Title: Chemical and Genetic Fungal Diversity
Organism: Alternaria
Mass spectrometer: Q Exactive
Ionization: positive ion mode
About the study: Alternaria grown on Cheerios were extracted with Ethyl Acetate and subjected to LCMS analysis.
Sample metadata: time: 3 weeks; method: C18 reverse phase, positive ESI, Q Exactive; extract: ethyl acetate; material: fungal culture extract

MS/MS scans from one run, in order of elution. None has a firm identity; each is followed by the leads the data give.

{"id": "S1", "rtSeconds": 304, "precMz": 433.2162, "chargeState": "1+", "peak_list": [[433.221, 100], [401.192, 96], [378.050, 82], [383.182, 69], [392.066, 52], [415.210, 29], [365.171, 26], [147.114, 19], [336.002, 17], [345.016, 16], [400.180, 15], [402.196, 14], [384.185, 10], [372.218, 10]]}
C22H34NaO7+; most likely C22H34O7 as [M+Na]+. No structure assigned.

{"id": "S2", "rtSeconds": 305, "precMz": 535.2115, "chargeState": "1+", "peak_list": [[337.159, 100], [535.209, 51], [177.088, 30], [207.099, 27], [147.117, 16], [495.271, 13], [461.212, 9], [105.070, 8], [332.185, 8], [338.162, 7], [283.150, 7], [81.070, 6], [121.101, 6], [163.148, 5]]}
Small ions: 163.148 C12H19+, 147.117 C11H15+, 121.101 C9H13+, 105.070 C8H9+, 81.070 C6H9+. No formula scored well. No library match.

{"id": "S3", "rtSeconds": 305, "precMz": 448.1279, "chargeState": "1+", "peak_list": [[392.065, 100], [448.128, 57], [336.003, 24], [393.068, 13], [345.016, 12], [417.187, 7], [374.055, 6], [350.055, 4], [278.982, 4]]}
Likely metal adduct ion. (p = 0.50)

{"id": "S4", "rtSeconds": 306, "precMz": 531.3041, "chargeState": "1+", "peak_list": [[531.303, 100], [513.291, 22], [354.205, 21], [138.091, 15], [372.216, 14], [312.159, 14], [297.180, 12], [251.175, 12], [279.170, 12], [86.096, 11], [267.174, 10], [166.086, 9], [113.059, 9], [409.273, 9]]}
C29H43N2O7+; most likely C29H42N2O7 as [M+H]+. No structure assigned. (p = 0.86).
Peak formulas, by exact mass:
m/z 86.096 C5H12N+
m/z 113.059 C6H9O2+
m/z 138.091 C8H12NO+
m/z 166.086 C9H12NO2+
m/z 251.175 C14H23N2O2+
m/z 267.174 C19H23O+
m/z 279.170 C15H23N2O3+
m/z 297.180 C15H25N2O4+
m/z 312.159 C19H22NO3+
m/z 354.205 C22H28NO3+
m/z 372.216 C22H30NO4+
m/z 409.273 C27H37O3+
m/z 531.303 C29H43N2O7+ (precursor)

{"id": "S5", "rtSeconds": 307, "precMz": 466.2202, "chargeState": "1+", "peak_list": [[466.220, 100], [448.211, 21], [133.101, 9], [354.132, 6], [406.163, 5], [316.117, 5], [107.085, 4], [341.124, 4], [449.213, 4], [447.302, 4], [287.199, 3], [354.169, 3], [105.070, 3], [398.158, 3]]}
Losses from the precursor: H2O to 448.211, C5H8 to 398.158. Candidate ion formulas, none certain: C27H32NO6+, score 0.88. If C27H32NO6+: peaks explained: 448.211 C27H30NO5+, 406.163 C24H24NO5+, 398.158 C22H24NO6+, 354.169 C21H24NO4+, 354.132 C20H20NO5+, 316.117 C17H18NO5+, 287.199 C19H27O2+, 133.101 C10H13+, 107.085 C8H11+, 105.070 C8H9+. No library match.

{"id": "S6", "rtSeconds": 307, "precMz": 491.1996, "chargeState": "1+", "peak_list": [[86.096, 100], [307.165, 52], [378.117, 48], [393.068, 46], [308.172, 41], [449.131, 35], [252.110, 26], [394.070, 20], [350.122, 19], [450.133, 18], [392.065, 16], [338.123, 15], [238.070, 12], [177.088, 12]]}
Small ions: 86.096 C5H12N+. Commonly read as 86.096 (leucine or isoleucine immonium), though other structures fit. No formula scored well. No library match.

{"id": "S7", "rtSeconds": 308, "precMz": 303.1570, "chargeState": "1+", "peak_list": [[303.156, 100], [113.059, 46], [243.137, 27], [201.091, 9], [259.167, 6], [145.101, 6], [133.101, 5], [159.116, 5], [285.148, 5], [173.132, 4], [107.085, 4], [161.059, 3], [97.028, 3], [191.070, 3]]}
Losses from the precursor: CO2 to 259.167. Small ions: 173.132 C13H17+, 159.116 C12H15+, 145.101 C11H13+, 133.101 C10H13+, 113.059 C6H9O2+, 107.085 C8H11+, 97.028 C5H5O2+. No formula scored well. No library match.

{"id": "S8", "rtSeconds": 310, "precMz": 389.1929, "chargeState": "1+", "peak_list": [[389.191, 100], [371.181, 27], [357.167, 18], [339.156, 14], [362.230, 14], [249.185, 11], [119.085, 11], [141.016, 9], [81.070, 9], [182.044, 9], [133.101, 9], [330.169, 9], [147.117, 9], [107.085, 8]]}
Tentative composition C20H30NaO6+. (p = 0.84).
Peak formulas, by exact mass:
m/z 81.070 C6H9+
m/z 107.085 C8H11+
m/z 119.085 C9H11+
m/z 133.101 C10H13+
m/z 141.016 C4H6NaO4+
m/z 147.117 C11H15+
m/z 249.185 C16H25O2+
m/z 357.167 C19H26NaO5+
m/z 371.181 C20H28NaO5+
m/z 389.191 C20H30NaO6+ (precursor)

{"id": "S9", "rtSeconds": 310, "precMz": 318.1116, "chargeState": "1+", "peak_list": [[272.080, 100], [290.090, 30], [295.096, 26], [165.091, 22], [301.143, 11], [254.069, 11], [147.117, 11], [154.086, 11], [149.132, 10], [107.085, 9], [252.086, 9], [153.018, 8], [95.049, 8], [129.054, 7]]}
Small ions: 154.086 C8H12NO2+, 149.132 C11H17+, 147.117 C11H15+, 129.054 C6H9O3+, 107.085 C8H11+, 95.049 C6H7O+. No formula scored well. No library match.

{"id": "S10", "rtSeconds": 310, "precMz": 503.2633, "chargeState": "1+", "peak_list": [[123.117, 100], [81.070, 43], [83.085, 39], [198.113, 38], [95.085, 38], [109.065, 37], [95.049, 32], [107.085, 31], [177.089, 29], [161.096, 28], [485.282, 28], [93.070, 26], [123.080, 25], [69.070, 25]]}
Tentative composition C28H39O8+. (p = 0.77).
Peak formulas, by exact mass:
m/z 69.070 C5H9+
m/z 81.070 C6H9+
m/z 83.085 C6H11+
m/z 93.070 C7H9+
m/z 95.049 C6H7O+
m/z 95.085 C7H11+
m/z 107.085 C8H11+
m/z 109.065 C7H9O+
m/z 123.080 C8H11O+
m/z 123.117 C9H15+
m/z 161.096 C11H13O+

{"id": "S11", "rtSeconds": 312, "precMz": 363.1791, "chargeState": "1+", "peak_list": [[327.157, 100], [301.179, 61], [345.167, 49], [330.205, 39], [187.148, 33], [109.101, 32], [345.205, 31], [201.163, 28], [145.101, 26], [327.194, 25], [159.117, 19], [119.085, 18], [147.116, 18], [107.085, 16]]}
C20H27O6+; most likely C20H26O6 as [M+H]+. No structure assigned. (p = 0.91).
Peak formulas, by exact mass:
m/z 107.085 C8H11+
m/z 109.101 C8H13+
m/z 119.085 C9H11+
m/z 145.101 C11H13+
m/z 147.116 C11H15+
m/z 159.117 C12H15+
m/z 187.148 C14H19+
m/z 201.163 C15H21+
m/z 301.179 C19H25O3+

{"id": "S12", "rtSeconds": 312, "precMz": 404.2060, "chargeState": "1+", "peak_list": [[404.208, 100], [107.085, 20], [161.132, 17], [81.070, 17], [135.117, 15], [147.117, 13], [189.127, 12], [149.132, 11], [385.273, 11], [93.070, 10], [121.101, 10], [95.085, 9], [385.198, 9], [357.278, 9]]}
C22H30NO6+; most likely C22H29NO6 as [M+H]+. No structure assigned. (p = 0.85).
Peak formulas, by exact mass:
m/z 81.070 C6H9+
m/z 93.070 C7H9+
m/z 95.085 C7H11+
m/z 107.085 C8H11+
m/z 121.101 C9H13+
m/z 135.117 C10H15+
m/z 147.117 C11H15+
m/z 149.132 C11H17+
m/z 161.132 C12H17+
m/z 189.127 C13H17O+
m/z 404.208 C22H30NO6+ (precursor)

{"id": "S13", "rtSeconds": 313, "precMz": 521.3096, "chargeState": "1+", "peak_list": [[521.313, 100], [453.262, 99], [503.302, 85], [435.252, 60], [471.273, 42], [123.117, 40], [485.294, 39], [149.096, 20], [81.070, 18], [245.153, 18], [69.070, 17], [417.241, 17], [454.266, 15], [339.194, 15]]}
Small ions: 149.096 C10H13O+, 123.117 C9H15+, 81.070 C6H9+, 69.070 C5H9+. Candidate ion formulas, none certain: C30H41N4O4+, score 0.12. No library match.

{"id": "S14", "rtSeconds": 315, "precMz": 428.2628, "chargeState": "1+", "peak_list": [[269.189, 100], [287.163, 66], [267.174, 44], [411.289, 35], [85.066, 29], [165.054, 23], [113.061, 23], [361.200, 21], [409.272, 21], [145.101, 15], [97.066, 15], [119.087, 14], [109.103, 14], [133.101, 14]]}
Ion formula C22H38NO7+; adduct and structure open. A better scan would help confirm this.

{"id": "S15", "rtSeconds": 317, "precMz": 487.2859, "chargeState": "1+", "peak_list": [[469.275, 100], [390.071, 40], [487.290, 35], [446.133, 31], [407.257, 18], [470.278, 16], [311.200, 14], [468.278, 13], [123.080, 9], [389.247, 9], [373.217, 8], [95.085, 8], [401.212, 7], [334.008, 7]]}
Losses from the precursor: H2O to 469.275. Small ions: 123.080 C8H11O+, 95.085 C7H11+. No formula scored well. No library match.

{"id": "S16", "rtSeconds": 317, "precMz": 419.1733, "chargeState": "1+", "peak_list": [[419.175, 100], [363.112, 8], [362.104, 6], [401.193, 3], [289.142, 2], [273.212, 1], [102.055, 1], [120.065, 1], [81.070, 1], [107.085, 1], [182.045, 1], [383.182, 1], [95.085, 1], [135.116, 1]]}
Losses from the precursor: C4H8 to 363.112. Small ions: 135.116 C10H15+, 120.065 C4H10NO3+, 107.085 C8H11+, 102.055 C4H8NO2+, 95.085 C7H11+, 81.070 C6H9+. No formula scored well. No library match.

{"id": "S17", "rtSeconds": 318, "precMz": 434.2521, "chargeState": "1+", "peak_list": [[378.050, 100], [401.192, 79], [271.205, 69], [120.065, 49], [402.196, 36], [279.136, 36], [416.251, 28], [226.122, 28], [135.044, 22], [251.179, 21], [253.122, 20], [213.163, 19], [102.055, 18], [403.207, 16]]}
Tentative composition C24H36NO6+. A better scan would help confirm this.

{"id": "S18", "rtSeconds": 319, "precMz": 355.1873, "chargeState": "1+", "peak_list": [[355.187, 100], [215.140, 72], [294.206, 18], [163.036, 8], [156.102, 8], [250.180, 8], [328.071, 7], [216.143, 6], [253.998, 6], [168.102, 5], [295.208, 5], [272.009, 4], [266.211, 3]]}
C20H28NaO4+; most likely C20H28O4 as [M+Na]+. No structure assigned. A better scan would help confirm this. (p = 0.74).
Peak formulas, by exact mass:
m/z 163.036 C7H8NaO3+
m/z 215.140 C13H20NaO+
m/z 355.187 C20H28NaO4+ (precursor)

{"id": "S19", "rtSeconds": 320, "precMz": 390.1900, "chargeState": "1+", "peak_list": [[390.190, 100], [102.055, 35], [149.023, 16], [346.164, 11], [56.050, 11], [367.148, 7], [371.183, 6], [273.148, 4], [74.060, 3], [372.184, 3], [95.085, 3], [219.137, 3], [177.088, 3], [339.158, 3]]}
C21H28NO6+; most likely C21H27NO6 as [M+H]+. No structure assigned. (p = 0.76).
Peak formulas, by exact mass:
m/z 56.050 C3H6N+
m/z 74.060 C3H8NO+
m/z 95.085 C7H11+
m/z 102.055 C4H8NO2+
m/z 149.023 C8H5O3+
m/z 219.137 C14H19O2+
m/z 273.148 C17H21O3+
m/z 346.164 C19H24NO5+
m/z 390.190 C21H28NO6+ (precursor)

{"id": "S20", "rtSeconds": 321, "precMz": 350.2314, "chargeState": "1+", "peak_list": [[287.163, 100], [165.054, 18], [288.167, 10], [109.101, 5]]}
Candidate ion formulas, none certain: C20H32NO4+, score 0.61. If C20H32NO4+: assigned ions: 287.163 C18H23O3+, 165.054 C9H9O3+, 109.101 C8H13+. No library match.

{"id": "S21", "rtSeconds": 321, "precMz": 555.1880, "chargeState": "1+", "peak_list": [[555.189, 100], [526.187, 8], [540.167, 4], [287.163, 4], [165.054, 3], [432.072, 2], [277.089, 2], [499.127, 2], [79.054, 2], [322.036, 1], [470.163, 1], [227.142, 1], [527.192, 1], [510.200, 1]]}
Losses from the precursor: C4H8 to 499.127. Small ions: 79.054 C6H7+. Candidate ion formulas, none certain: C20H36NaO16+, score 0.31. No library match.

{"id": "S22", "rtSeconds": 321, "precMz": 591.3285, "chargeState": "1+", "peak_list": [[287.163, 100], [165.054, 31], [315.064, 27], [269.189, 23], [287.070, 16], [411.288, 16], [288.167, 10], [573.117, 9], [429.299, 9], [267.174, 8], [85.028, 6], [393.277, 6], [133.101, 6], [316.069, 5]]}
Small ions: 133.101 C10H13+, 85.028 C4H5O2+. No formula scored well. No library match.

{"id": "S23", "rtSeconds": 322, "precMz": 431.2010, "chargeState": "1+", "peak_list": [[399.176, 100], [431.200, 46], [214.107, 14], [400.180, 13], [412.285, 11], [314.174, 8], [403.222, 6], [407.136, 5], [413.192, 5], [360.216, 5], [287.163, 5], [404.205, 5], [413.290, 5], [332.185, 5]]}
Candidate ion formulas, none certain: C19H31N2O9+, score 0.44. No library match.

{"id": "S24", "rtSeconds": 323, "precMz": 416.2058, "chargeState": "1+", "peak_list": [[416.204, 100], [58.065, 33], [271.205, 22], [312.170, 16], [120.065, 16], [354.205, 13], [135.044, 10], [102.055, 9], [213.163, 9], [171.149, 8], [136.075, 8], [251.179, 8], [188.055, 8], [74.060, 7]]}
C23H30NO6+; most likely C23H29NO6 as [M+H]+. No structure assigned. A better scan would help confirm this. (p = 0.75).
Peak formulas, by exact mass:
m/z 58.065 C3H8N+
m/z 74.060 C3H8NO+
m/z 102.055 C4H8NO2+
m/z 120.065 C4H10NO3+
m/z 135.044 C8H7O2+
m/z 136.075 C8H10NO+
m/z 188.055 C7H10NO5+
m/z 213.163 C16H21+
m/z 251.179 C19H23+
m/z 271.205 C19H27O+
m/z 354.205 C22H28NO3+
m/z 416.204 C23H30NO6+ (precursor)

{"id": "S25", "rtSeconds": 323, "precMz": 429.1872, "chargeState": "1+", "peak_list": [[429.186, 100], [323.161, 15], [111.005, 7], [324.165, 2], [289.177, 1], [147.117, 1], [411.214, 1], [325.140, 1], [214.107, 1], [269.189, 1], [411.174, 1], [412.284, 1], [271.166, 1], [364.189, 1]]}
C22H30NaO7+; most likely C22H30O7 as [M+Na]+. No structure assigned. (p = 0.76).
Peak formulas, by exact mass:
m/z 111.005 C3H4NaO3+
m/z 147.117 C11H15+
m/z 269.189 C19H25O+
m/z 271.166 C16H24NaO2+
m/z 289.177 C16H26NaO3+
m/z 323.161 C19H24NaO3+
m/z 325.140 C18H22NaO4+
m/z 429.186 C22H30NaO7+ (precursor)

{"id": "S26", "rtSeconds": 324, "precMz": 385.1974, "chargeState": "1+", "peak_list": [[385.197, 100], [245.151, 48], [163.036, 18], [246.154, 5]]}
C21H30NaO5+; most likely C21H30O5 as [M+Na]+. No structure assigned. (p = 0.72).
Ranked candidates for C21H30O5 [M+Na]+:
Talarolutin A, CC1CC(=O)C2=C(O1)OC1(C)CCC3C(C)(C)C(O)CC(=O)C3(C)C1C2: 0.06
CC1CC(=O)C2=C(O1)OC1(C)CCC3(O)C(C)(C)CCC(=O)C3(C)C1C2: 0.04
not listed: 0.90
Peak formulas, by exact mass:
m/z 163.036 C7H8NaO3+
m/z 245.151 C14H22NaO2+
m/z 385.197 C21H30NaO5+ (precursor)

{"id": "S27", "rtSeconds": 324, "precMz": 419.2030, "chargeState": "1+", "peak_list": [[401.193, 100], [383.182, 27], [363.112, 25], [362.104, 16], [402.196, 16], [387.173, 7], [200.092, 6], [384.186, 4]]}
C21H32NaO7+; most likely C21H32O7 as [M+Na]+. No structure assigned. A better scan would help confirm this. (p = 0.90).
Peak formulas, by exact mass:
m/z 401.193 C21H30NaO6+

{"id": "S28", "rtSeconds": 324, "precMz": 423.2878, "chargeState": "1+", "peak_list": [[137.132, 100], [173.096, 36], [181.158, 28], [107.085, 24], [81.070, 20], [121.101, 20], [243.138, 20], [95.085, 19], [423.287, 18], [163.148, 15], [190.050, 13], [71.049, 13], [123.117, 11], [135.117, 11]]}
Tentative composition C28H39O3+. (p = 0.81).
Peak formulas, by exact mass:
m/z 71.049 C4H7O+
m/z 81.070 C6H9+
m/z 95.085 C7H11+
m/z 107.085 C8H11+
m/z 121.101 C9H13+
m/z 123.117 C9H15+
m/z 135.117 C10H15+
m/z 137.132 C10H17+
m/z 163.148 C12H19+
m/z 173.096 C12H13O+
m/z 181.158 C12H21O+
m/z 243.138 C16H19O2+
m/z 423.287 C28H39O3+ (precursor)

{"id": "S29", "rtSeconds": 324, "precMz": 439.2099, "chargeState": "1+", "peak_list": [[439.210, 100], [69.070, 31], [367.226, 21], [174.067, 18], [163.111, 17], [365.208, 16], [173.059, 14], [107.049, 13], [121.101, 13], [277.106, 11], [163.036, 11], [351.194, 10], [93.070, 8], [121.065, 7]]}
C26H31O6+; most likely C26H30O6 as [M+H]+. No structure assigned. (p = 0.89).
Ranked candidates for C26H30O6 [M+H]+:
CCC(C)C=CC=CC=CC(=O)C=C(O)C1=C2CC3=C(COC(C)C3)C(=O)C2(C)OC1=O (in silico): 0.10
not listed: 0.90
Peak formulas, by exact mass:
m/z 69.070 C5H9+
m/z 93.070 C7H9+
m/z 107.049 C7H7O+
m/z 121.065 C8H9O+
m/z 121.101 C9H13+
m/z 163.111 C11H15O+
m/z 173.059 C11H9O2+
m/z 174.067 C11H10O2+•
m/z 277.106 C15H17O5+
m/z 351.194 C23H27O3+
m/z 367.226 C24H31O3+
m/z 439.210 C26H31O6+ (precursor)
